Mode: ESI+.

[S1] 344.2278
89.0598  100.0 = C4H9O2+ from *CCOCCO
133.0860  47.5
90.0631  34.6
134.0893  32.2
328.2046  19.3
178.1156  8.5
177.1122  8.4
329.2068  6.4
135.0903  5.7
91.0638  5.1
72.0812  2.8
87.0439  2.6
179.1165  2.5
284.1788  2.2
Assignment: [M+NH4]+ of C14H30O8, probably heptaethylene glycol, OCCOCCOCCOCCOCCOCCOCCO. Likely class: Organooxygen compounds. Retention time: 2.3 min.
Ranked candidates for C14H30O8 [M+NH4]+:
  heptaethylene glycol, OCCOCCOCCOCCOCCOCCOCCO (0.83)
  other (0.17)

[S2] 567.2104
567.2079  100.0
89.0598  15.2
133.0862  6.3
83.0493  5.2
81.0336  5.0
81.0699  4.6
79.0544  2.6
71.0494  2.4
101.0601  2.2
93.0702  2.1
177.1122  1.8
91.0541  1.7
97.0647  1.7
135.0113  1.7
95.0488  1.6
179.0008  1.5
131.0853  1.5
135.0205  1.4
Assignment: Fragments with one fitting formula: 131.0853 C10H11+, 101.0601 C5H9O2+, 97.0647 C6H9O+, 93.0702 C7H9+, 91.0541 C7H7+, 89.0598 C4H9O2+, 83.0493 C5H7O+, 81.0699 C6H9+, 81.0336 C5H5O+, 79.0544 C6H7+, 71.0494 C4H7O+. Retention time: 2.3 min.

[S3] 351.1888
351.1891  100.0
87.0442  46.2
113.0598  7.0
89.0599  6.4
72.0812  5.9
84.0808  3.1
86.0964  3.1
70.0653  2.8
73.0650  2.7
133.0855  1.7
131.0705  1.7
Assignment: Fragments with one fitting formula: 113.0598 C6H9O2+, 89.0599 C4H9O2+, 87.0442 C4H7O2+, 86.0964 C5H12N+, 84.0808 C5H10N+, 73.0650 C4H9O+, 72.0812 C4H10N+, 70.0653 C4H8N+. Formula candidates: C16H28N2NaO5+ (100% of fragment height). Retention time: 2.3 min.

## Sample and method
Organism: Homo sapiens
Instrument: Q Exactive
Method: C18 RP-UHPLC Q Exactive positive
Swab type: S1
Extract: 50% ethanol
Material: feces
Dataset: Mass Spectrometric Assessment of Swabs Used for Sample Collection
Tags: Swab, metabolomics, GNPS, feces
Repository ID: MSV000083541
